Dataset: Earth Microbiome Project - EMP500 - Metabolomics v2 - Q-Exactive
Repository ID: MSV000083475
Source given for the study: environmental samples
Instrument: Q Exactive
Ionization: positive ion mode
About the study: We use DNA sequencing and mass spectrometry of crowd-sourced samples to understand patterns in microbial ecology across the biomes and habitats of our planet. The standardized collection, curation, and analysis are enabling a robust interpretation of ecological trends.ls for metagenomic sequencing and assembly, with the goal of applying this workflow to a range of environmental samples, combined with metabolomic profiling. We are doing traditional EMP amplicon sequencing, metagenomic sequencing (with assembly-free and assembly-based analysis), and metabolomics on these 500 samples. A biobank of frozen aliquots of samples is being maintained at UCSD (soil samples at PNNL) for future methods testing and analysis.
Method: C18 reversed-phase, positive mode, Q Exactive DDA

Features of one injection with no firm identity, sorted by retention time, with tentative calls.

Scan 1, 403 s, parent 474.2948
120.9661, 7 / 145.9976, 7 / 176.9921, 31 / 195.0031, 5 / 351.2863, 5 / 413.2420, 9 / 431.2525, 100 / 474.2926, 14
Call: A weak lead: LPE O-17:1, C22H46NO6P, [M+Na]+.
Annotated peaks: 474.2926 C22H46NNaO6P+ precursor | 431.2525 C20H41NaO6P+ | 413.2420 C20H39NaO5P+ | 351.2863 C20H40NaO3+ | 195.0031 C3H9NaO6P+ | 176.9921 C3H7NaO5P+ | 145.9976 C2H6NNaO3P+

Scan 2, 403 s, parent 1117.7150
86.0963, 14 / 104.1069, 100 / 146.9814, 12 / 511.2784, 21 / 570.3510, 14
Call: A weak lead: LPC 20:2, C28H54NO7P, [2M+Na]+. Another ion of the same compound would help confirm this.
Annotated peaks: 146.9814 C2H5NaO4P+ | 104.1069 C5H14NO+ | 86.0963 C5H12N+

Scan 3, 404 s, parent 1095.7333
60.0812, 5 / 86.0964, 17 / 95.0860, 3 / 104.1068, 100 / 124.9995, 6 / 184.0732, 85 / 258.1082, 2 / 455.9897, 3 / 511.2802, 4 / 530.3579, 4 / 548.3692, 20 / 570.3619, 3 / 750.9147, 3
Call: Probably LPC 20:2, C28H54NO7P, as [2M+H]+. Another ion of the same compound would help confirm this.
Annotated peaks: 184.0732 C5H15NO4P+ | 124.9995 C2H6O4P+ | 104.1068 C5H14NO+ | 86.0964 C5H12N+ | 60.0812 C3H10N+

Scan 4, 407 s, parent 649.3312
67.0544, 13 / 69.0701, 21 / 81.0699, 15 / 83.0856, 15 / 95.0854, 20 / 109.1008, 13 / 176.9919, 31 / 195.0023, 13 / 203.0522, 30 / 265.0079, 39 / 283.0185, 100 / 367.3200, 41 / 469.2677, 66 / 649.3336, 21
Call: A weak lead: LPI 20:1, C29H55O12P, [M+Na]+.
Annotated peaks: 649.3336 C29H55NaO12P+ precursor | 469.2677 C23H43NaO6P+ | 367.3200 C23H43O3+ | 283.0185 C6H13NaO9P+ | 265.0079 C6H11NaO8P+ | 203.0522 C6H12NaO6+ | 195.0023 C3H9NaO6P+ | 176.9919 C3H7NaO5P+ | 109.1008 C8H13+ | 95.0854 C7H11+ | 83.0856 C6H11+ | 81.0699 C6H9+ | 69.0701 C5H9+ | 67.0544 C5H7+

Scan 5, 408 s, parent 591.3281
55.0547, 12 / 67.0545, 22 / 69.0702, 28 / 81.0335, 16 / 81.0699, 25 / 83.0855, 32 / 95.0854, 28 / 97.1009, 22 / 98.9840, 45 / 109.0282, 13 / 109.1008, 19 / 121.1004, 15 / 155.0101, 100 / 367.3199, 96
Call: Tentative composition C29H52O10P+. Another ion of the same compound would help confirm this.
Annotated peaks: 367.3199 C23H43O3+ | 155.0101 C3H8O5P+ | 121.1004 C9H13+ | 109.1008 C8H13+ | 109.0282 C6H5O2+ | 98.9840 H4O4P+ | 97.1009 C7H13+ | 95.0854 C7H11+ | 83.0855 C6H11+ | 81.0699 C6H9+ | 81.0335 C5H5O+ | 69.0702 C5H9+ | 67.0545 C5H7+ | 55.0547 C4H7+

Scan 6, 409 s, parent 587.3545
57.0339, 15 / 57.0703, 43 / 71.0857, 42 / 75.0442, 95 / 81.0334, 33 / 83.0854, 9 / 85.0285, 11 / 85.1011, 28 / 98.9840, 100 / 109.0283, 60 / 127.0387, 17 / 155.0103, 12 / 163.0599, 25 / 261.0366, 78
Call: Ion C27H56O11P+, likely [M+H]+ of C27H55O11P; structure open. Likely class: Glycerophospholipids.
Annotated peaks: 261.0366 C6H14O9P+ | 163.0599 C6H11O5+ | 155.0103 C3H8O5P+ | 127.0387 C6H7O3+ | 109.0283 C6H5O2+ | 98.9840 H4O4P+ | 85.1011 C6H13+ | 85.0285 C4H5O2+ | 83.0854 C6H11+ | 81.0334 C5H5O+ | 75.0442 C3H7O2+ | 71.0857 C5H11+ | 57.0703 C4H9+ | 57.0339 C3H5O+

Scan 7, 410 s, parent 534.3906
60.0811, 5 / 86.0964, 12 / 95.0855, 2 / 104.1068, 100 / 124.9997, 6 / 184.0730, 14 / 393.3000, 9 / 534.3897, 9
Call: Probably LPC O-20:2, C28H56NO6P, as [M+H]+.
Annotated peaks: 534.3897 C28H57NO6P+ precursor | 184.0730 C5H15NO4P+ | 124.9997 C2H6O4P+ | 104.1068 C5H14NO+ | 86.0964 C5H12N+ | 60.0811 C3H10N+

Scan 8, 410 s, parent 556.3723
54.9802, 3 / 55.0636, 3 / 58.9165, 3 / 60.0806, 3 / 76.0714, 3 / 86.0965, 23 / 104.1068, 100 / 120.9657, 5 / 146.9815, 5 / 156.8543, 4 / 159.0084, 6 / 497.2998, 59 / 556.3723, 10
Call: Probably LPC O-20:2, C28H56NO6P, as [M+Na]+.
Annotated peaks: 556.3723 C28H56NNaO6P+ precursor | 497.2998 C25H47NaO6P+ | 146.9815 C2H5NaO4P+ | 104.1068 C5H14NO+ | 86.0965 C5H12N+

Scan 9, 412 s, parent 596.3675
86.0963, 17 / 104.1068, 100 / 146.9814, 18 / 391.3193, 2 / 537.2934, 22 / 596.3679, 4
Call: A weak lead: LPC 22:3, C30H56NO7P, [M+Na]+.
Annotated peaks: 596.3679 C30H56NNaO7P+ precursor | 537.2934 C27H47NaO7P+ | 146.9814 C2H5NaO4P+ | 104.1068 C5H14NO+ | 86.0963 C5H12N+

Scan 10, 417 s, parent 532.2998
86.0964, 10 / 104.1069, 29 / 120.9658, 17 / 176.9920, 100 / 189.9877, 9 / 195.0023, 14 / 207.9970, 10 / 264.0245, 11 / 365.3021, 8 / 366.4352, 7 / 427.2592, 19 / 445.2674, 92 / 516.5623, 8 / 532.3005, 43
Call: A weak lead: LPS O-18:1, C24H48NO8P, [M+Na]+.
Annotated peaks: 532.3005 C24H48NNaO8P+ precursor | 445.2674 C21H43NaO6P+ | 427.2592 C23H40O5P+ | 365.3021 C21H42NaO3+ | 264.0245 C6H12NNaO7P+ | 207.9970 C3H8NNaO6P+ | 195.0023 C3H9NaO6P+ | 189.9877 C3H6NNaO5P+ | 176.9920 C3H7NaO5P+ | 104.1069 C5H14NO+ | 86.0964 C5H12N+

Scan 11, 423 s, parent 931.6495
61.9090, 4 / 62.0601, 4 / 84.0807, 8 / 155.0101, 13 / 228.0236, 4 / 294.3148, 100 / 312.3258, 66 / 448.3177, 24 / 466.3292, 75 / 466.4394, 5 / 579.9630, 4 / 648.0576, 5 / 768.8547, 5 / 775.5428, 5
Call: Tentative composition C46H97N2O12P2+.
Annotated peaks: 466.4394 C33H56N+ | 466.3292 C23H49NO6P+ | 448.3177 C23H47NO5P+ | 312.3258 C20H42NO+ | 294.3148 C20H40N+ | 155.0101 C3H8O5P+ | 84.0807 C5H10N+

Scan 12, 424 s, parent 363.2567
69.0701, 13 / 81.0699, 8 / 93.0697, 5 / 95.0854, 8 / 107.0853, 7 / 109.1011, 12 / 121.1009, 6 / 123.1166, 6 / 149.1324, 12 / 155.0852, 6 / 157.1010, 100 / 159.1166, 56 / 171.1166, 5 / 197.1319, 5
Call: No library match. Formula candidates: C20H35N4S+, score 0.16. Low-mass fragments fit 171.1166 C13H15+, 159.1166 C12H15+, 157.1010 C12H13+, 155.0852 C12H11+, 149.1324 C11H17+, 123.1166 C9H15+, 121.1009 C9H13+, 109.1011 C8H13+, 107.0853 C8H11+, 95.0854 C7H11+, 93.0697 C7H9+, 81.0699 C6H9+, 69.0701 C5H9+.

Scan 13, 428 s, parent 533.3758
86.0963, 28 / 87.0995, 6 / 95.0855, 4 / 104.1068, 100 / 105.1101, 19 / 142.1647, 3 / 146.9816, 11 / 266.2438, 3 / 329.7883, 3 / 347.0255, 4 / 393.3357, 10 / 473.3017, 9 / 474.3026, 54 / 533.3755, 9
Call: Probably LPC O-18:0, C26H56NO6P, as [M+Na]+. The selected precursor is its M+1 isotope peak.

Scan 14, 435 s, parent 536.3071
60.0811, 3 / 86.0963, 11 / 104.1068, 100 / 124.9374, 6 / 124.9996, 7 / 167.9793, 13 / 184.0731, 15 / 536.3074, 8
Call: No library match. No confident formula. Low-mass fragments fit 104.1068 C5H14NO+, 86.0963 C5H12N+. Commonly read as 104.1068 (choline), though other structures fit.

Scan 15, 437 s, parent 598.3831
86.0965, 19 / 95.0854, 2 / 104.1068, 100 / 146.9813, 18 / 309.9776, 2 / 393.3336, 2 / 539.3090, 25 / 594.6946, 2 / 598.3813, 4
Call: Probably PC O-22:2, C30H58NO7P, as [M+Na]+.
Annotated peaks: 598.3813 C30H58NNaO7P+ precursor | 539.3090 C27H49NaO7P+ | 146.9813 C2H5NaO4P+ | 104.1068 C5H14NO+ | 86.0965 C5H12N+

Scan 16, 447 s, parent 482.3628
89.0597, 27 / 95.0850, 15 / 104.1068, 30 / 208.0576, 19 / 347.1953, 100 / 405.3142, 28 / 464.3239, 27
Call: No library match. No confident formula. Low-mass fragments fit 104.1068 C5H14NO+, 95.0850 C7H11+, 89.0597 C4H9O2+. Commonly read as 104.1068 (choline), 89.0597 (polyethylene glycol unit), though other structures fit.

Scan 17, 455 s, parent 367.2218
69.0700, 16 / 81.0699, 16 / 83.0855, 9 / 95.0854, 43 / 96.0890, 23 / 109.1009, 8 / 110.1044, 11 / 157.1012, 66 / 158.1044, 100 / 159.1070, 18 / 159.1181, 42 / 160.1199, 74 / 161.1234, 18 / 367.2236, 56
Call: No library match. No confident formula. Low-mass fragments fit 157.1012 C12H13+, 109.1009 C8H13+, 95.0854 C7H11+, 83.0855 C6H11+, 81.0699 C6H9+, 69.0700 C5H9+.

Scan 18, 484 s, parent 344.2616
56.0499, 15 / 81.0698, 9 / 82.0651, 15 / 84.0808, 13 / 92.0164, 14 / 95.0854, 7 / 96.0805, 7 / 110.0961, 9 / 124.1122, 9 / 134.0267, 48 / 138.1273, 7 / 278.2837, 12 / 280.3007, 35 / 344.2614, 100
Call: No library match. No confident formula. Low-mass fragments fit 138.1273 C9H16N+, 124.1122 C8H14N+, 110.0961 C7H12N+, 96.0805 C6H10N+, 95.0854 C7H11+, 84.0808 C5H10N+, 82.0651 C5H8N+, 81.0698 C6H9+, 56.0499 C3H6N+. Commonly read as 84.0808 (lysine or pipecolate immonium), though other structures fit.

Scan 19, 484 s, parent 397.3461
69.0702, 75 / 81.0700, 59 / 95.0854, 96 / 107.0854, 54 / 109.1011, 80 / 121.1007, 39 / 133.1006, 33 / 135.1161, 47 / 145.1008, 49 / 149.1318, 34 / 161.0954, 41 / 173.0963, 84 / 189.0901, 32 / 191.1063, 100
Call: The ion is C28H45O+.
Annotated peaks: 173.0963 C12H13O+ | 161.0954 C11H13O+ | 149.1318 C11H17+ | 145.1008 C11H13+ | 135.1161 C10H15+ | 133.1006 C10H13+ | 121.1007 C9H13+ | 109.1011 C8H13+ | 107.0854 C8H11+ | 95.0854 C7H11+ | 81.0700 C6H9+ | 69.0702 C5H9+
Chance of each structure for C28H44O [M+H]+: ergosta-5,7,24(28)-trien-3beta-ol, C=C(CCC(C)C1CCC2C3=CC=C4CC(O)CCC4(C)C3CCC21C)C(C)C (0.18) | Vitamin D2, C=C1CCC(O)CC1=CC=C1CCCC2(C)C1CCC2C(C)C=CC(C)C(C)C (0.13) | other (0.69)

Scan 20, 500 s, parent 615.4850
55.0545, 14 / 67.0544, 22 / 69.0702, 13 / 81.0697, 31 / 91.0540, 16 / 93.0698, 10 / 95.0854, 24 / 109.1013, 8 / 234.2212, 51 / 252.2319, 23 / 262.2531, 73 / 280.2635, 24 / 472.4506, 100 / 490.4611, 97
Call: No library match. Formula candidates: C34H68N2O5P+, score 0.16. Low-mass fragments fit 109.1013 C8H13+, 95.0854 C7H11+, 93.0698 C7H9+, 91.0540 C7H7+, 81.0697 C6H9+, 69.0702 C5H9+, 67.0544 C5H7+, 55.0545 C4H7+. Commonly read as 91.0540 (benzyl or tropylium), though other structures fit.

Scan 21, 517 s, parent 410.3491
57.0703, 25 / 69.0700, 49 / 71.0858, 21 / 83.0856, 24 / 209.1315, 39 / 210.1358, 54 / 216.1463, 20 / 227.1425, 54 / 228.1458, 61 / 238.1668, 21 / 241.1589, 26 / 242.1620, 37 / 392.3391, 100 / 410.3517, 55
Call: Tentative composition C29H45O+. The selected precursor is its M+1 isotope peak.

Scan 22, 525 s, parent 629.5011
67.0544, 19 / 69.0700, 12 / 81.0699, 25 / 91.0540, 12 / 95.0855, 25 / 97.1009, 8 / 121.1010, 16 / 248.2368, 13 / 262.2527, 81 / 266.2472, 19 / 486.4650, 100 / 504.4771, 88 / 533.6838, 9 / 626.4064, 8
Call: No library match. No confident formula. Low-mass fragments fit 121.1010 C9H13+, 97.1009 C7H13+, 95.0855 C7H11+, 91.0540 C7H7+, 81.0699 C6H9+, 69.0700 C5H9+, 67.0544 C5H7+.

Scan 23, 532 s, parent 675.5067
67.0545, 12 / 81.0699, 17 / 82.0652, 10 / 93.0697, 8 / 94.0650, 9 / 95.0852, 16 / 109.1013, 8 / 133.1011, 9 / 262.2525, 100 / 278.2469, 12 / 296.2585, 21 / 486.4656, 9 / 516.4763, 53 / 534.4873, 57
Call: Ion C36H72N2O7P+, likely [M+H]+ of C36H71N2O7P; structure open. Likely class: Organic phosphoric acids and derivatives.
Annotated peaks: 534.4873 C34H64NO3+ | 516.4763 C34H62NO2+ | 486.4656 C33H60NO+ | 296.2585 C18H34NO2+ | 278.2469 C18H32NO+ | 262.2525 C18H32N+ | 133.1011 C10H13+ | 109.1013 C8H13+ | 95.0852 C7H11+ | 94.0650 C6H8N+ | 93.0697 C7H9+ | 82.0652 C5H8N+ | 81.0699 C6H9+ | 67.0545 C5H7+

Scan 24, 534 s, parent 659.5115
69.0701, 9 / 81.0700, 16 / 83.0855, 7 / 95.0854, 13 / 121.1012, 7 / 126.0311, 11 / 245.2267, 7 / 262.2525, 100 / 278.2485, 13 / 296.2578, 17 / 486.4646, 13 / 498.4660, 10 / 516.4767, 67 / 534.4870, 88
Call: Probably PE-Cer 34:2;O2, C36H71N2O6P, as [M+H]+.
Annotated peaks: 534.4870 C34H64NO3+ | 516.4767 C34H62NO2+ | 498.4660 C34H60NO+ | 296.2578 C18H34NO2+ | 278.2485 C18H32NO+ | 262.2525 C18H32N+ | 245.2267 C18H29+ | 126.0311 C2H9NO3P+ | 121.1012 C9H13+ | 95.0854 C7H11+ | 83.0855 C6H11+ | 81.0700 C6H9+ | 69.0701 C5H9+

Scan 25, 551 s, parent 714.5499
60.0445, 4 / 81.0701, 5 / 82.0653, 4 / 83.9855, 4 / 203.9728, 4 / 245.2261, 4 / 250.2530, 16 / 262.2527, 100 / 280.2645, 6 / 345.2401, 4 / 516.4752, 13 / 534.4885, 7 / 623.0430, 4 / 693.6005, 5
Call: Probably HexCer 34:2;O3, C40H75NO9, as [M+H]+.
Annotated peaks: 534.4885 C34H64NO3+ | 262.2527 C18H32N+ | 250.2530 C17H32N+ | 245.2261 C18H29+ | 82.0653 C5H8N+ | 81.0701 C6H9+ | 60.0445 C2H6NO+

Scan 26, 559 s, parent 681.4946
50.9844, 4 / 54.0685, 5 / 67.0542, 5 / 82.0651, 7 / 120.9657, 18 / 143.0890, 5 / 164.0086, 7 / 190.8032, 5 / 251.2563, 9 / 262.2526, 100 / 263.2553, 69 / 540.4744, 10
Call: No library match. No confident formula. Low-mass fragments fit 82.0651 C5H8N+, 67.0542 C5H7+.

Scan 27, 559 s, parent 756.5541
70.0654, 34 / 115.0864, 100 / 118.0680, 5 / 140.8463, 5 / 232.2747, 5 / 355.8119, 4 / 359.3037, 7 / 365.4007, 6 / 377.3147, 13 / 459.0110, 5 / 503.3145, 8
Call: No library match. No confident formula. Low-mass fragments fit 115.0864 C5H11N2O+, 70.0654 C4H8N+. Commonly read as 70.0654 (proline immonium), though other structures fit.

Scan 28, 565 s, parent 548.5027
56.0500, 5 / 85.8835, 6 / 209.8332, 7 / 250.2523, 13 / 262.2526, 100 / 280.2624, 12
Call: A weak lead: Cer 35:3;O2, C35H65NO3, [M+H]+.
Annotated peaks: 280.2624 C18H34NO+ | 262.2526 C18H32N+ | 250.2523 C17H32N+ | 56.0500 C3H6N+

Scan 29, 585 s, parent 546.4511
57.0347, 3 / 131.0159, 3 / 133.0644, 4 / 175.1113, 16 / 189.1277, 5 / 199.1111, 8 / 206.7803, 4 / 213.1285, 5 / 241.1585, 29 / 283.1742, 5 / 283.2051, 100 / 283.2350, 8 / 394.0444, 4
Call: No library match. Formula candidates: C34H60NO4+, score 0.89. Assuming C34H60NO4+: main product ions: 283.2051 C20H27O+, 241.1585 C17H21O+, 199.1111 C14H15O+, 189.1277 C13H17O+, 175.1113 C12H15O+, 133.0644 C9H9O+.
